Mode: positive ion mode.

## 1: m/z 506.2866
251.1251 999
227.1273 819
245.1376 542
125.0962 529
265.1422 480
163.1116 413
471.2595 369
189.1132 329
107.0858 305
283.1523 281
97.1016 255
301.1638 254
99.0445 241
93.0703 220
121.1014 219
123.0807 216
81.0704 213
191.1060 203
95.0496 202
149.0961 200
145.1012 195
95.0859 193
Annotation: By mass alone: 145.1012 C11H13+, 121.1014 C9H13+, 107.0858 C8H11+, 99.0445 C5H7O2+, 97.1016 C7H13+, 95.0859 C7H11+, 95.0496 C6H7O+, 93.0703 C7H9+, 81.0704 C6H9+. It comes off at 3.9 min.

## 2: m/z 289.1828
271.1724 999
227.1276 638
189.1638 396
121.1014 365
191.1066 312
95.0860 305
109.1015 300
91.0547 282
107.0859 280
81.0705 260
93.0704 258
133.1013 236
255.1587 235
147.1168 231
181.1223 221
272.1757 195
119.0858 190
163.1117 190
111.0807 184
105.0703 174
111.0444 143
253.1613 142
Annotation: Neutral losses: H2O to 271.1724, 2 H2O to 253.1613. By mass alone: 111.0807 C7H11O+, 109.1015 C8H13+, 95.0860 C7H11+, 81.0705 C6H9+. It comes off at 4.2 min.

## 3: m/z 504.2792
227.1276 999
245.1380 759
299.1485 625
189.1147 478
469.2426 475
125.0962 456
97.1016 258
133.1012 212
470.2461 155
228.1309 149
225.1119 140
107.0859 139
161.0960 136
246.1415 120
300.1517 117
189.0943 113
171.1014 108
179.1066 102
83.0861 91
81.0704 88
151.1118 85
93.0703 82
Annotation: Ion formula probably C24H42NO10+. Another ion of the same compound would help confirm this. It comes off at 4.2 min.
Assigned peaks: m/z 469.2426 C24H37O9+ | m/z 299.1485 C15H23O6+ | m/z 245.1380 C12H21O5+ | m/z 227.1276 C12H19O4+ | m/z 225.1119 C12H17O4+ | m/z 189.1147 C12H15NO+• | m/z 179.1066 C11H15O2+ | m/z 171.1014 C9H15O3+ | m/z 161.0960 C11H13O+ | m/z 151.1118 C10H15O+ | m/z 133.1012 C10H13+ | m/z 125.0962 C8H13O+ | m/z 107.0859 C8H11+ | m/z 97.1016 C7H13+ | m/z 93.0703 C7H9+ | m/z 83.0861 C6H11+ | m/z 81.0704 C6H9+

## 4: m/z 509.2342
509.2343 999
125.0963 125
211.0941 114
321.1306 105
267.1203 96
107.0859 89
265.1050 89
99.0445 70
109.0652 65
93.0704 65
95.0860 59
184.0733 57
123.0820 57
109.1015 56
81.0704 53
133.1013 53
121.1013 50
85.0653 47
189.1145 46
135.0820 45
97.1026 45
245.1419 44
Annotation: By mass alone: 133.1013 C10H13+, 121.1013 C9H13+, 109.1015 C8H13+, 109.0652 C7H9O+, 107.0859 C8H11+, 99.0445 C5H7O2+, 95.0860 C7H11+, 93.0704 C7H9+, 85.0653 C5H9O+, 81.0704 C6H9+. It comes off at 4.2 min.

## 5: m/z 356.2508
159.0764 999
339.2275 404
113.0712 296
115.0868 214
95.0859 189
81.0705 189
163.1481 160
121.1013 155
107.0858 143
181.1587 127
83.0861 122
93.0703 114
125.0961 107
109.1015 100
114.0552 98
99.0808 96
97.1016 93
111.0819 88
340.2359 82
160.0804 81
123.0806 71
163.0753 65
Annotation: Formula candidates: C16H35N3NaO4+ 0.10. By mass alone: 121.1013 C9H13+, 115.0868 C5H11N2O+, 114.0552 C5H8NO2+, 113.0712 C5H9N2O+, 109.1015 C8H13+, 107.0858 C8H11+, 99.0808 C6H11O+, 97.1016 C7H13+, 95.0859 C7H11+, 93.0703 C7H9+, 83.0861 C6H11+, 81.0705 C6H9+. It comes off at 4.3 min.

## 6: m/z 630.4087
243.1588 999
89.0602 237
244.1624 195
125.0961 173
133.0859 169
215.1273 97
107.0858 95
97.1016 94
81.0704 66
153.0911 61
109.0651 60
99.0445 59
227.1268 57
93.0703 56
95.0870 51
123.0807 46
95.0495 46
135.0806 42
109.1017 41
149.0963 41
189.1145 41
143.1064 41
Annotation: By mass alone: 109.0651 C7H9O+, 107.0858 C8H11+, 99.0445 C5H7O2+, 97.1016 C7H13+, 93.0703 C7H9+, 89.0602 C4H9O2+, 81.0704 C6H9+. Often a marker: 89.0602 (polyethylene glycol unit); isomers are possible. It comes off at 4.3 min.

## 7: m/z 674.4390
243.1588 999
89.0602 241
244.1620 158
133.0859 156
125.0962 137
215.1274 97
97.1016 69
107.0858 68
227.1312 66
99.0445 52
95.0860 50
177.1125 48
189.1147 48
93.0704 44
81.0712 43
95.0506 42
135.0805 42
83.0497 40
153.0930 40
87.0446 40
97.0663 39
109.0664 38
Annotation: By mass alone: 107.0858 C8H11+, 99.0445 C5H7O2+, 97.1016 C7H13+, 89.0602 C4H9O2+. Often a marker: 89.0602 (polyethylene glycol unit); isomers are possible. It comes off at 4.4 min.

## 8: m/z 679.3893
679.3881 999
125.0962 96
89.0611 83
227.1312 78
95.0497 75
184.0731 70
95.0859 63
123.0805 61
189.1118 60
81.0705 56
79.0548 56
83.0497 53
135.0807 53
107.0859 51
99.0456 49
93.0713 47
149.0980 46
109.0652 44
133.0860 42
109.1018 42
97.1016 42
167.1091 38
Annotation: By mass alone: 109.1018 C8H13+, 109.0652 C7H9O+, 107.0859 C8H11+, 97.1016 C7H13+, 95.0859 C7H11+, 95.0497 C6H7O+, 83.0497 C5H7O+, 81.0705 C6H9+, 79.0548 C6H7+. It comes off at 4.4 min.

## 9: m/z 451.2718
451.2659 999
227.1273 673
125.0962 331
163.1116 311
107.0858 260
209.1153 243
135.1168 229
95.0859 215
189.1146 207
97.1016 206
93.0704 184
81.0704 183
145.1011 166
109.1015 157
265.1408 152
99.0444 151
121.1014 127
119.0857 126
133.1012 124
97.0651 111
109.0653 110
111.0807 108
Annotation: Formula candidates: C26H35N4O3+ 0.11. By mass alone: 145.1011 C11H13+, 135.1168 C10H15+, 133.1012 C10H13+, 121.1014 C9H13+, 119.0857 C9H11+, 111.0807 C7H11O+, 109.1015 C8H13+, 109.0653 C7H9O+, 107.0858 C8H11+, 99.0444 C5H7O2+, 97.1016 C7H13+, 97.0651 C6H9O+, 95.0859 C7H11+, 93.0704 C7H9+, 81.0704 C6H9+. It comes off at 4.4 min.

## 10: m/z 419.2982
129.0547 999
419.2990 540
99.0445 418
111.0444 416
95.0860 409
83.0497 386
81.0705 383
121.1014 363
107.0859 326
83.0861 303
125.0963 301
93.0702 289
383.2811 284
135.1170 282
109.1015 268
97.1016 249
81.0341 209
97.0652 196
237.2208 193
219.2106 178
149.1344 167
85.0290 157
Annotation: Formula candidates: C22H43O7+ 0.42. By mass alone: 135.1170 C10H15+, 121.1014 C9H13+, 111.0444 C6H7O2+, 109.1015 C8H13+, 107.0859 C8H11+, 99.0445 C5H7O2+, 97.1016 C7H13+, 97.0652 C6H9O+, 95.0860 C7H11+, 93.0702 C7H9+, 85.0290 C4H5O2+, 83.0861 C6H11+, 83.0497 C5H7O+, 81.0705 C6H9+, 81.0341 C5H5O+. It comes off at 4.4 min.

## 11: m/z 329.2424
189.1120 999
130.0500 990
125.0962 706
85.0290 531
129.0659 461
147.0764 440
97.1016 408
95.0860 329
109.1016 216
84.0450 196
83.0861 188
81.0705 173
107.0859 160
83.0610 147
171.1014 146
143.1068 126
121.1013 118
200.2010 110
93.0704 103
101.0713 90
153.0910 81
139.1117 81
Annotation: [M+H]+ of C17H32N2O4; probably 5-amino-2-(dodecanoylamino)-5-oxopentanoic acid, CCCCCCCCCCCC(=O)NC(CCC(N)=O)C(=O)O or a near isomer. Likely class: Carboxylic acids and derivatives. It comes off at 4.5 min.
Assigned peaks: m/z 200.2010 C12H26NO+ | m/z 189.1120 C9H17O4+ | m/z 171.1014 C9H15O3+ | m/z 153.0910 C9H13O2+ | m/z 147.0764 C5H11N2O3+ | m/z 143.1068 C8H15O2+ | m/z 139.1117 C9H15O+ | m/z 130.0500 C5H8NO3+ | m/z 129.0659 C5H9N2O2+ | m/z 125.0962 C8H13O+ | m/z 121.1013 C9H13+ | m/z 109.1016 C8H13+ | m/z 107.0859 C8H11+ | m/z 101.0713 C4H9N2O+ | m/z 97.1016 C7H13+ | m/z 95.0860 C7H11+ | m/z 93.0704 C7H9+ | m/z 85.0290 C4H5O2+ | m/z 84.0450 C4H6NO+ | m/z 83.0861 C6H11+ | m/z 83.0610 C4H7N2+ | m/z 81.0705 C6H9+
Possible structures for C17H32N2O4 [M+H]+ (probability): 5-amino-2-(dodecanoylamino)-5-oxopentanoic acid, CCCCCCCCCCCC(=O)NC(CCC(N)=O)C(=O)O (0.79) | something else (0.21)

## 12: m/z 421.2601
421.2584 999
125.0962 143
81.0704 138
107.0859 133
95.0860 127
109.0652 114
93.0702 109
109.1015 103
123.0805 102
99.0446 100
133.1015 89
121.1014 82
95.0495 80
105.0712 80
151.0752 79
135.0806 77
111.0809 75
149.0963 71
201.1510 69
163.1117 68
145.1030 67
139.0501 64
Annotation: Ion formula probably C24H37O6+. A better scan would help confirm this. It comes off at 4.5 min.
Assigned peaks: m/z 421.2584 precursor | m/z 163.1117 C11H15O+ | m/z 151.0752 C9H11O2+ | m/z 149.0963 C10H13O+ | m/z 135.0806 C9H11O+ | m/z 133.1015 C10H13+ | m/z 125.0962 C8H13O+ | m/z 123.0805 C8H11O+ | m/z 121.1014 C9H13+ | m/z 111.0809 C7H11O+ | m/z 109.1015 C8H13+ | m/z 109.0652 C7H9O+ | m/z 107.0859 C8H11+ | m/z 99.0446 C5H7O2+ | m/z 95.0860 C7H11+ | m/z 95.0495 C6H7O+ | m/z 93.0702 C7H9+ | m/z 81.0704 C6H9+

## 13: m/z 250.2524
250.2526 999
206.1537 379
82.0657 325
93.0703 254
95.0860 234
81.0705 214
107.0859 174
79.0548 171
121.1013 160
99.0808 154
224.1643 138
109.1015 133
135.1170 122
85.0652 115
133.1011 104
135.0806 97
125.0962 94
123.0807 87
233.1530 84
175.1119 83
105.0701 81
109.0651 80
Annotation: Ion formula probably C17H32N+. This spectrum alone may not be enough to confirm it. It comes off at 4.6 min.

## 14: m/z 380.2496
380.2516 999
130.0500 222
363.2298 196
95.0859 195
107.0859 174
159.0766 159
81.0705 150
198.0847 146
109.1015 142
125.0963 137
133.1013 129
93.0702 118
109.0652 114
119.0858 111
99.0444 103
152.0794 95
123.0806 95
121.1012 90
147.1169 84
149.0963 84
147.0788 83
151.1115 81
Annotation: By mass alone: 159.0766 C6H11N2O3+, 147.1169 C11H15+, 133.1013 C10H13+, 130.0500 C5H8NO3+, 121.1012 C9H13+, 119.0858 C9H11+, 109.1015 C8H13+, 109.0652 C7H9O+, 107.0859 C8H11+, 99.0444 C5H7O2+, 95.0859 C7H11+, 93.0702 C7H9+, 81.0705 C6H9+. It comes off at 4.6 min.

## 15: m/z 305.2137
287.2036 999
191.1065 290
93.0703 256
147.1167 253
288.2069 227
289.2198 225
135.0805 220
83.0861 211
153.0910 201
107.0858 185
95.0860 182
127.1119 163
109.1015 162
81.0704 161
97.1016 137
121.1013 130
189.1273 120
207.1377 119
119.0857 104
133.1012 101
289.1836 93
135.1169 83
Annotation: Formula candidates: C16H33O3S+ 0.87. Top candidate: [M+H]+ of C16H32O3S. If C16H33O3S+: assigned ions: 289.1836 C15H29O3S+, 287.2036 C16H31O2S+, 153.0910 C9H13O2+, 147.1167 C11H15+, 135.1169 C10H15+, 135.0805 C9H11O+, 133.1012 C10H13+, 127.1119 C8H15O+, 121.1013 C9H13+, 119.0857 C9H11+, 109.1015 C8H13+, 107.0858 C8H11+, 97.1016 C7H13+, 95.0860 C7H11+, 93.0703 C7H9+, 83.0861 C6H11+, 81.0704 C6H9+. Neutral losses: H2O to 287.2036. It comes off at 4.7 min.

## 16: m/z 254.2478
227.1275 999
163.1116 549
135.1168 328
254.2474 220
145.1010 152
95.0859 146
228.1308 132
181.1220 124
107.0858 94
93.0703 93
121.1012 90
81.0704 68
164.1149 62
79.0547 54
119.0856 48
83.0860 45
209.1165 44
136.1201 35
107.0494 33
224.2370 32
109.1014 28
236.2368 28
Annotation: Ion formula C16H32NO+; adduct and structure open. Another ion of the same compound would help confirm this. Much of the strong signal is not assigned to this ion. It comes off at 4.7 min.

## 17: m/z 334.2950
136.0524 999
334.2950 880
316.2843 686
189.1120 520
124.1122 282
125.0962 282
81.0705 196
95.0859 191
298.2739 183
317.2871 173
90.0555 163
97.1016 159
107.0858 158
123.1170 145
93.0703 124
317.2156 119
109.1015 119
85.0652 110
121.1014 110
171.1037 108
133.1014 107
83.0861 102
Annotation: C18H40NO4+; most likely C18H39NO4 as [M+H]+. No structure assigned. It comes off at 4.7 min.
Assigned peaks: m/z 334.2950 precursor | m/z 316.2843 C18H38NO3+ | m/z 298.2739 C18H36NO2+ | m/z 133.1014 C10H13+ | m/z 125.0962 C8H13O+ | m/z 124.1122 C8H14N+ | m/z 123.1170 C9H15+ | m/z 121.1014 C9H13+ | m/z 109.1015 C8H13+ | m/z 107.0858 C8H11+ | m/z 97.1016 C7H13+ | m/z 95.0859 C7H11+ | m/z 93.0703 C7H9+ | m/z 90.0555 C3H8NO2+ | m/z 85.0652 C5H9O+ | m/z 83.0861 C6H11+ | m/z 81.0705 C6H9+

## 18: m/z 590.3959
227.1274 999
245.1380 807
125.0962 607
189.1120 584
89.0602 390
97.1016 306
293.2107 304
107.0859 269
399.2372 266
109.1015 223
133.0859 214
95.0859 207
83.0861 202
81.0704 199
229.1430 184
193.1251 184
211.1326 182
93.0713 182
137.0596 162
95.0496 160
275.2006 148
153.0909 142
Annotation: By mass alone: 109.1015 C8H13+, 107.0859 C8H11+, 97.1016 C7H13+, 95.0859 C7H11+, 95.0496 C6H7O+, 89.0602 C4H9O2+, 83.0861 C6H11+, 81.0704 C6H9+. Often a marker: 89.0602 (polyethylene glycol unit); isomers are possible. It comes off at 4.8 min.

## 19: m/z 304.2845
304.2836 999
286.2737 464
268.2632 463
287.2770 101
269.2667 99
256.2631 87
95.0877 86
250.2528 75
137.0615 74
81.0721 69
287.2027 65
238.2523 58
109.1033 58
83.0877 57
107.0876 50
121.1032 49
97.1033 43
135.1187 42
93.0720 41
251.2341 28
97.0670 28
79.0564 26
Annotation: [M+H]+ of C17H37NO3; a weak lead is N,N-bis(2-hydroxyethyl)tridecan-1-amine oxide, CCCCCCCCCCCCC[N+]([O-])(CCO)CCO or something close to it. Likely class: Organonitrogen compounds. A better scan would help confirm this. It comes off at 4.8 min.
Assigned peaks: m/z 304.2836 precursor | m/z 286.2737 C17H36NO2+ | m/z 268.2632 C17H34NO+ | m/z 256.2631 C16H34NO+ | m/z 250.2528 C17H32N+ | m/z 238.2523 C16H32N+
Possible structures for C17H37NO3 [M+H]+ (probability): N,N-bis(2-hydroxyethyl)tridecan-1-amine oxide, CCCCCCCCCCCCC[N+]([O-])(CCO)CCO (0.58) | something else (0.42)

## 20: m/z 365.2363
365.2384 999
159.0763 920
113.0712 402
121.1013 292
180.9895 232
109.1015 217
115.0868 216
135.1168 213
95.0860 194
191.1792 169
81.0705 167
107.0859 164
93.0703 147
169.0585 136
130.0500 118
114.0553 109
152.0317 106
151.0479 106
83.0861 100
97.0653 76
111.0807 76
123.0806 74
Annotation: By mass alone: 159.0763 C6H11N2O3+, 135.1168 C10H15+, 130.0500 C5H8NO3+, 121.1013 C9H13+, 115.0868 C5H11N2O+, 114.0553 C5H8NO2+, 113.0712 C5H9N2O+, 111.0807 C7H11O+, 109.1015 C8H13+, 107.0859 C8H11+, 97.0653 C6H9O+, 95.0860 C7H11+, 93.0703 C7H9+, 83.0861 C6H11+, 81.0705 C6H9+. It comes off at 4.9 min.

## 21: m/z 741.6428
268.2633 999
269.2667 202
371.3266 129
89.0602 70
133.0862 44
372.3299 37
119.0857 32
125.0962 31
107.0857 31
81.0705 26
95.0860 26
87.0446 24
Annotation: Ion formula probably C42H85N4O6+. It comes off at 4.9 min.
Assigned peaks: m/z 371.3266 C21H43N2O3+ | m/z 268.2633 C17H34NO+
Possible structures for C21H42N2O3 [2M+H]+ (probability): Myristamidopropyl betaine, CCCCCCCCCCCCCC(=O)NCCC[N+](C)(C)CC(=O)[O-] (0.30) | something else (0.70)

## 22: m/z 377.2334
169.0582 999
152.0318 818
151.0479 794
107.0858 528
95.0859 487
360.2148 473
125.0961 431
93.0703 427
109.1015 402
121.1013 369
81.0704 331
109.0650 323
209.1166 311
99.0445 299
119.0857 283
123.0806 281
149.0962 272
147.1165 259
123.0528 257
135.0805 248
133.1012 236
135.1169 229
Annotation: By mass alone: 147.1165 C11H15+, 135.1169 C10H15+, 133.1012 C10H13+, 121.1013 C9H13+, 119.0857 C9H11+, 109.1015 C8H13+, 107.0858 C8H11+, 99.0445 C5H7O2+, 95.0859 C7H11+, 93.0703 C7H9+, 81.0704 C6H9+. It comes off at 4.9 min.

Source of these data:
Listed for the study as a whole: Homo sapiens, environmental samples
Mass spectrometer: Orbitrap (Q-Exactive)
Preparation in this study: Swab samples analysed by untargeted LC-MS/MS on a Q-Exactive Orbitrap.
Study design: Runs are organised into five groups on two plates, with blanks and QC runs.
Run details: material: swab
MassIVE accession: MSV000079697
